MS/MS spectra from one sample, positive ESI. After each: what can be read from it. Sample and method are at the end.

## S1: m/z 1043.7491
337.252 5 C24H33O+
468.347 46
469.350 16
486.357 61 C30H48NO4+
487.361 21
504.367 59
505.371 20
522.378 100
523.382 30
524.384 7
Assignment: The ion is C60H103N2O12+. RT = 330 s

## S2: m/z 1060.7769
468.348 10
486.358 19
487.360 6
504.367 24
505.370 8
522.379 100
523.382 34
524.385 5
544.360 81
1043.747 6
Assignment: Ion formula probably C60H106N3O12+. Another ion of the same compound would help confirm this. Some main peaks are unassigned, so the spectrum may be mixed. RT = 330 s

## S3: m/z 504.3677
132.101 66 C6H14NO2+
209.132 61 C16H17+
211.153 26
213.164 31 C16H21+
214.147 56
227.142 44 C16H19O+
319.240 50
337.252 100
338.255 28
468.347 54 C30H46NO3+
Assignment: The ion is C30H50NO5+. Class: Steroids and steroid derivatives. A better scan would help confirm this. RT = 330 s

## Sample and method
MS platform: maXis
Treatment: Leucochoic acid
Time: 0 h
Setting: bioreactor
Dataset: Bile Acid Bioreactor Samples
